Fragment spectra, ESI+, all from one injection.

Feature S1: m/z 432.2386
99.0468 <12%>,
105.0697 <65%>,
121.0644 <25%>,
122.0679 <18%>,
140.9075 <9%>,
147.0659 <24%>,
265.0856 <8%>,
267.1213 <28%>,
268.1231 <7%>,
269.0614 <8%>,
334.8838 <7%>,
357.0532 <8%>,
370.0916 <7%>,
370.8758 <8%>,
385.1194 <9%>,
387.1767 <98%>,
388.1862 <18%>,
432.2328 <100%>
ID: Small ions: 105.0697 C8H9+. Formula candidates: C24H34NO6+ (score 0.37, explains 51%). Eluted at 322 s.

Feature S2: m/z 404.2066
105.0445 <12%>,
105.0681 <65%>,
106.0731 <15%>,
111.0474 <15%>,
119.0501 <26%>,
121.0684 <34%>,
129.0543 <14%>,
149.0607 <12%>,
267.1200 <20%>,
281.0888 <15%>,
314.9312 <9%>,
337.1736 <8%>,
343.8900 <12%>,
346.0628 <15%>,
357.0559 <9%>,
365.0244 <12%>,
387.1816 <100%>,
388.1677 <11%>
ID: Tentative composition C22H30NO6+. Eluted at 323 s.

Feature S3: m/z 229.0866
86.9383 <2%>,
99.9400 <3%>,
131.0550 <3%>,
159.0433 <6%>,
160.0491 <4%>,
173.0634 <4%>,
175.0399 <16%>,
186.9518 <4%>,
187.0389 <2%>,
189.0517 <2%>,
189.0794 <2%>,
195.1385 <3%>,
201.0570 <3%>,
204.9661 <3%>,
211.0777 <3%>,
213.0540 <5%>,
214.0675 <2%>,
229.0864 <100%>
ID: Ion formula C14H13O3+; adduct and structure open. Eluted at 325 s.

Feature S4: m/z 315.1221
149.0589 <100%> "C9H9O2+ (C9H10O3 lost)",
150.0621 <23%>,
166.1008 <7%>,
230.8867 <15%>,
243.0507 <11%>,
250.9158 <9%>,
256.9303 <12%>,
257.9843 <10%>,
258.0806 <5%>,
268.8712 <10%>,
272.9467 <5%>,
279.2301 <8%>,
284.9131 <6%>,
290.0893 <8%>,
292.9664 <10%>
ID: Likely Diethylene glycol dibenzoate, O=C(OCCOCCOC(=O)c1ccccc1)c1ccccc1 (C18H18O5, [M+H]+). This scan alone may not settle the call. (p = 0.85). Eluted at 326 s.
Structure candidates for C18H18O5 [M+H]+, most likely first: Diethylene glycol dibenzoate, O=C(OCCOCCOC(=O)c1ccccc1)c1ccccc1 0.85 | something else 0.15

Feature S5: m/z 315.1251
84.9615 <21%>,
105.0361 <12%>,
144.8991 <10%>,
149.0217 <11%> "C8H5O3+ (C10H14O2 lost)",
149.0596 <100%> "C9H9O2+ (C9H10O3 lost)",
150.0640 <19%>,
153.1279 <11%>,
167.0844 <11%> "C13H11+ (C5H8O5 lost)",
213.0880 <13%>,
214.9401 <9%>,
229.0872 <29%> "C14H13O3+ (C4H6O2 lost)",
231.0588 <9%>,
239.1676 <17%>,
248.9065 <9%>,
257.1082 <11%>,
263.0781 <10%>,
265.0829 <10%>,
270.2146 <16%>
ID: Likely Diethylene glycol dibenzoate, O=C(OCCOCCOC(=O)c1ccccc1)c1ccccc1 (C18H18O5, [M+H]+). This scan alone may not settle the call. (p = 0.79). Eluted at 328 s.
Structure candidates for C18H18O5 [M+H]+, most likely first: Diethylene glycol dibenzoate, O=C(OCCOCCOC(=O)c1ccccc1)c1ccccc1 0.79 | something else 0.21

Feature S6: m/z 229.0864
116.0590 <1%>,
131.0487 <2%> "C9H7O+ (C5H6O2 lost)",
133.0574 <1%>,
147.0468 <3%>,
155.0886 <1%>,
159.0443 <4%> "C10H7O2+ (C4H6O lost)",
173.0588 <1%> "C11H9O2+ (C3H4O lost)",
175.0385 <16%> "C10H7O3+ (C4H6 lost)",
176.0452 <2%>,
186.9576 <2%>,
187.0371 <2%> "C11H7O3+ (C3H6 lost)",
187.0759 <1%> "C12H11O2+ (C2H2O lost)",
201.0937 <2%>,
204.9680 <2%>,
211.0789 <2%>,
213.0533 <1%> "C13H9O3+ (CH4 lost)",
214.0673 <1%>,
229.0864 <100%> "C14H13O3+ (precursor)"
ID: Ion C14H13O3+, likely [M+H]+ of C14H12O3; structure open. This scan alone may not settle the call. (p = 0.91). Eluted at 330 s.
Structure candidates for C14H12O3 [M+H]+, most likely first: Seselin, CC1(C)C=Cc2c(ccc3ccc(=O)oc23)O1 0.17 | Xanthyletin, CC1(C)C=Cc2cc3ccc(=O)oc3cc2O1 0.10 | something else 0.73

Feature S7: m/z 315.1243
105.0354 <16%>,
144.9930 <7%>,
149.0607 <100%> "C9H9O2+ (C9H10O3 lost)",
150.0670 <27%>,
190.9680 <6%>,
232.9346 <7%>,
253.8821 <7%>,
272.9205 <5%>,
278.9320 <13%>,
279.2352 <8%>,
290.9148 <15%>,
310.9440 <8%>,
312.9138 <7%>
ID: Ion C18H19O5+, likely [M+H]+ of C18H18O5; structure open. This scan alone may not settle the call. (p = 0.76). Eluted at 332 s.
Structure candidates for C18H18O5 [M+H]+, most likely first: Diethylene glycol dibenzoate, O=C(OCCOCCOC(=O)c1ccccc1)c1ccccc1 0.16 | something else 0.84

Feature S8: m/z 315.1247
93.0697 <28%> "C7H9+",
105.0331 <28%> "C7H5O+",
149.0592 <100%> "C9H9O2+ (C9H10O3 lost)",
158.9268 <10%>,
163.0125 <14%>,
163.0444 <14%>,
176.9404 <12%>,
232.9287 <9%>,
243.0079 <18%>,
282.0666 <17%>,
287.9424 <12%>
ID: Ion C18H19O5+, likely [M+H]+ of C18H18O5; structure open. This scan alone may not settle the call. (p = 0.76). Eluted at 334 s.
Structure candidates for C18H18O5 [M+H]+, most likely first: Diethylene glycol dibenzoate, O=C(OCCOCCOC(=O)c1ccccc1)c1ccccc1 0.16 | something else 0.84

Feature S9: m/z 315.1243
105.0330 <10%> "C7H5O+",
111.1143 <7%>,
123.1105 <8%>,
149.0593 <100%> "C9H9O2+ (C9H10O3 lost)",
150.0622 <7%>,
171.9998 <14%>,
193.0393 <9%>,
193.0909 <13%>,
226.0042 <7%>,
238.0516 <7%>,
272.9958 <7%>,
274.0916 <10%>,
280.2568 <9%>,
281.1877 <7%>,
283.0762 <6%>,
285.9412 <9%>,
290.9927 <10%>,
295.9322 <7%>
ID: Ion C18H19O5+, likely [M+H]+ of C18H18O5; structure open. This scan alone may not settle the call. (p = 0.76). Eluted at 335 s.
Structure candidates for C18H18O5 [M+H]+, most likely first: Diethylene glycol dibenzoate, O=C(OCCOCCOC(=O)c1ccccc1)c1ccccc1 0.16 | something else 0.84

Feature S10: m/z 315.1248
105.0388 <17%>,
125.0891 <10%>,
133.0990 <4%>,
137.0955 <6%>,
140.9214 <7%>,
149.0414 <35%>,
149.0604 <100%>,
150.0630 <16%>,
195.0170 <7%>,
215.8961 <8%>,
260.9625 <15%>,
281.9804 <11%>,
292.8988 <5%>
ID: [M+H]+ of C18H18O5; probably Diethylene glycol dibenzoate, O=C(OCCOCCOC(=O)c1ccccc1)c1ccccc1 or a near isomer. Much of the strong signal is not assigned to this ion. Eluted at 338 s.

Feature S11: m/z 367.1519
81.0678 <2%>,
93.0695 <2%> "C7H9+",
107.9953 <2%>,
195.0591 <2%>,
203.0189 <2%>,
214.0229 <9%>,
215.0325 <25%>,
216.0368 <3%>,
216.1633 <2%>,
217.0397 <2%>,
232.9163 <2%>,
233.0442 <8%> "C12H9O5+ (C8H15Na lost)",
238.9358 <2%>,
256.0628 <2%>,
302.0521 <2%>,
304.9215 <2%>,
365.1402 <10%>,
367.1501 <100%> "C20H24NaO5+ (precursor)"
ID: Ion C20H24NaO5+, likely [M+Na]+ of C20H24O5; structure open. (p = 0.80). Eluted at 339 s.

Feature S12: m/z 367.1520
155.9737 <1%>,
176.1075 <2%>,
195.0551 <2%>,
214.0232 <6%>,
215.0320 <24%>,
216.0324 <4%>,
232.0364 <1%>,
233.0457 <7%> "C12H9O5+ (C8H15Na lost)",
236.9519 <1%>,
245.0491 <2%>,
251.0631 <1%>,
300.9276 <1%>,
301.2163 <1%>,
328.1536 <1%>,
339.0006 <1%>,
363.7451 <1%>,
365.1321 <2%>,
367.1504 <100%> "C20H24NaO5+ (precursor)"
ID: Ion C20H24NaO5+, likely [M+Na]+ of C20H24O5; structure open. (p = 0.83). Eluted at 340 s.

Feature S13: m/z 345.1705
77.0381 <4%>,
81.0729 <4%>,
93.0719 <10%>,
94.0723 <4%>,
107.0878 <11%>,
135.1163 <14%> "C10H15+",
136.1225 <4%>,
137.0605 <9%> "C8H9O2+",
153.0350 <3%>,
153.1271 <17%> "C10H17O+ (C10H8O4 lost)",
163.0733 <5%>,
178.0228 <8%>,
179.1775 <3%>,
192.9484 <5%>,
193.0504 <100%> "C10H9O4+ (C10H16O lost)",
205.0485 <13%> "C11H9O4+ (C9H16O lost)",
219.0621 <4%>,
300.9430 <6%>
ID: Ion formula C20H25O5+; adduct and structure open. This scan alone may not settle the call. (p = 0.95). Eluted at 341 s.

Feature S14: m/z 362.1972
107.0870 <12%>,
133.0257 <7%>,
135.1157 <28%> "C10H15+",
153.1310 <35%>,
161.0596 <9%> "C10H9O2+",
163.0421 <11%>,
163.0598 <11%> "C6H11O5+ (C14H17N lost)",
178.0270 <13%>,
193.0200 <15%>,
193.0489 <100%> "C10H9O4+ (C10H19NO lost)",
194.0528 <24%>,
217.0514 <6%>,
234.0830 <7%>,
243.0626 <7%>,
281.0526 <7%>,
283.2629 <9%>,
336.9043 <7%>,
339.8728 <7%>
ID: Ion formula C20H28NO5+; adduct and structure open. This scan alone may not settle the call. (p = 0.92). Eluted at 341 s.

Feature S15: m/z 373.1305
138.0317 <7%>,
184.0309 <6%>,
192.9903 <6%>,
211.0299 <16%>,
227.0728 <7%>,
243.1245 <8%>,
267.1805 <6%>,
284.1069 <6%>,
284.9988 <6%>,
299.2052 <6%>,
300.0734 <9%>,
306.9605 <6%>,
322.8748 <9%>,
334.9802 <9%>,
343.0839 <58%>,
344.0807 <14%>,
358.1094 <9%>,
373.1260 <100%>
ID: Ion formula C20H21O7+; adduct and structure open. This scan alone may not settle the call. Eluted at 342 s.

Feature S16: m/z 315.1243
105.0359 <6%>,
140.0694 <6%>,
149.0591 <100%> "C9H9O2+ (C9H10O3 lost)",
150.0624 <9%>,
163.0392 <16%> "C9H7O3+ (C9H12O2 lost)",
168.8693 <7%>,
203.9748 <6%>,
209.9320 <6%>,
215.0608 <7%>,
215.9880 <8%>,
248.9085 <9%>,
250.9399 <9%>,
251.2036 <8%>,
252.9440 <8%>,
281.1746 <9%>,
283.2697 <9%>,
288.8908 <11%>,
295.2237 <9%>
ID: Ion C18H19O5+, likely [M+H]+ of C18H18O5; structure open. This scan alone may not settle the call. (p = 0.77). Eluted at 342 s.
Structure candidates for C18H18O5 [M+H]+, most likely first: Diethylene glycol dibenzoate, O=C(OCCOCCOC(=O)c1ccccc1)c1ccccc1 0.17 | something else 0.83

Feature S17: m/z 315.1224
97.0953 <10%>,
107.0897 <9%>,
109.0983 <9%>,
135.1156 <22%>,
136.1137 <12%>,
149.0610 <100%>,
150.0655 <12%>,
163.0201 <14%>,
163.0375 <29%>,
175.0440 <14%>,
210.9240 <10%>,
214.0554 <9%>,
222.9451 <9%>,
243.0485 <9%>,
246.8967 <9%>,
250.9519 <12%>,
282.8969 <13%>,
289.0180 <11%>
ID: Tentative composition C18H19O5+. Eluted at 343 s.

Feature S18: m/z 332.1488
105.0335 <11%> "C7H5O+",
113.0656 <9%>,
114.9145 <7%>,
123.0773 <8%>,
135.1163 <8%> "C10H15+ (C8H7NO5 lost)",
149.0226 <9%> "C8H5O3+ (C10H17NO2 lost)",
149.0601 <100%> "C9H9O2+ (C9H13NO3 lost)",
153.1149 <10%>,
155.0004 <10%>,
163.0361 <35%>,
164.0403 <7%>,
186.9472 <8%>,
189.0524 <7%>,
215.0394 <7%>,
230.8632 <9%>,
257.0865 <8%>,
290.8891 <10%>,
315.1068 <10%>
ID: Tentative composition C18H22NO5+. (p = 0.75). Eluted at 344 s.

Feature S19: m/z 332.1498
86.9632 <6%>,
93.0722 <6%>,
102.1189 <12%>,
141.0006 <6%>,
149.0306 <14%>,
149.0609 <100%> "C9H9O2+ (C9H13NO3 lost)",
150.0648 <11%>,
163.0459 <7%>,
164.0437 <10%>,
218.9182 <6%>,
238.9522 <7%>,
245.0334 <7%>,
250.9297 <8%>,
290.9667 <8%>,
301.9012 <8%>,
310.9453 <7%>,
315.2030 <8%>,
330.2218 <11%>
ID: Tentative composition C18H22NO5+. (p = 0.72). Eluted at 348 s.

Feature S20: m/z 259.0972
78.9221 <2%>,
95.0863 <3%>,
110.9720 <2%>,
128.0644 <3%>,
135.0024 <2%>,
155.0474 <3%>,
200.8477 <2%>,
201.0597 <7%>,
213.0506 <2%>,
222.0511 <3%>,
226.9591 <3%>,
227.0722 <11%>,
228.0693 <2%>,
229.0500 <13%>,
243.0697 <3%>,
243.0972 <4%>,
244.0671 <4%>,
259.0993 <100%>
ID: Mass differences fit CH4O to 227.0722. Small ions: 95.0863 C7H11+. Eluted at 349 s.

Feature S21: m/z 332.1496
107.0854 <7%> "C8H11+",
132.9862 <11%>,
133.1003 <10%> "C10H13+ (C8H9NO5 lost)",
149.0396 <16%>,
149.0586 <100%> "C9H9O2+ (C9H13NO3 lost)",
150.0654 <11%>,
151.0617 <8%>,
163.0427 <19%>,
222.9435 <5%>,
264.9627 <7%>,
290.9074 <6%>,
291.1410 <6%>,
292.8823 <6%>,
304.8689 <6%>,
306.9875 <5%>,
308.9174 <8%>,
313.1989 <6%>,
316.0246 <6%>
ID: Tentative composition C18H22NO5+. (p = 0.79). Eluted at 350 s.

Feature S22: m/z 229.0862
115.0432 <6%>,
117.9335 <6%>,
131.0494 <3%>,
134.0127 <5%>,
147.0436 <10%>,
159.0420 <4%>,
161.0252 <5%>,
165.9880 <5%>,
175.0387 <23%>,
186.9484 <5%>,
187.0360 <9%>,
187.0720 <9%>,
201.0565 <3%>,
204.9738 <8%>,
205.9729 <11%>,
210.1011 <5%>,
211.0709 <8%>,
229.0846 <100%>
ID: Ion C14H13O3+, likely [M+H]+ of C14H12O3; structure open. Eluted at 351 s.

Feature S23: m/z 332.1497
105.0370 <7%>,
135.0107 <30%>,
135.1134 <13%>,
136.1228 <11%>,
149.0598 <100%> "C9H9O2+ (C9H13NO3 lost)",
153.1291 <13%>,
162.9253 <10%>,
163.0387 <38%> "C9H7O3+ (C9H15NO2 lost)",
173.0218 <8%>,
187.0391 <7%> "C11H7O3+ (C7H15NO2 lost)",
219.9652 <7%>,
220.9333 <8%>,
264.9669 <8%>,
286.8553 <9%>,
287.1468 <10%>,
290.8728 <9%>,
297.1568 <13%>,
330.0712 <8%>
ID: Tentative composition C18H22NO5+. (p = 0.80). Eluted at 352 s.

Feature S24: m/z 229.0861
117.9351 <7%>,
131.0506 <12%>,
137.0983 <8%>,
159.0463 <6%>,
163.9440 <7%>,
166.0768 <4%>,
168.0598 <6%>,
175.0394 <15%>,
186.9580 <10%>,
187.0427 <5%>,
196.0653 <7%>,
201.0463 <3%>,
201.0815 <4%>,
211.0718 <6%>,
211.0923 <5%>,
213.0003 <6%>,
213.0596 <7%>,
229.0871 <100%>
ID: Ion C14H13O3+, likely [M+H]+ of C14H12O3; structure open. Eluted at 355 s.

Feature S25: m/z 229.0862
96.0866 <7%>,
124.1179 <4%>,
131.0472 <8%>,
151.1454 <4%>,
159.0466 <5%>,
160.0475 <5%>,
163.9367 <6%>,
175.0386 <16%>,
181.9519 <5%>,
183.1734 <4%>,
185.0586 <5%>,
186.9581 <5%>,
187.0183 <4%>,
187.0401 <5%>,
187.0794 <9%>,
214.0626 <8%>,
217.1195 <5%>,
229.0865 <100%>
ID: Ion C14H13O3+, likely [M+H]+ of C14H12O3; structure open. Eluted at 358 s.

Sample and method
Source: Citrus sinensis
Acquired on: maXis 4G
Study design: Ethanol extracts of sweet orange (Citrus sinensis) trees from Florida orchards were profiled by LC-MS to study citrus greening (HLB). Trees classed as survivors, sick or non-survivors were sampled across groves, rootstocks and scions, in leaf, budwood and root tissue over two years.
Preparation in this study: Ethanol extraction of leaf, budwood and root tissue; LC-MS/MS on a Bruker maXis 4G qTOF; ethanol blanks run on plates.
Disease rating: 4
Material: Budwood
Strain: Ruby Red scion
Health: Sick
Extract: ethanol
Setting: orchard grove
Genotype: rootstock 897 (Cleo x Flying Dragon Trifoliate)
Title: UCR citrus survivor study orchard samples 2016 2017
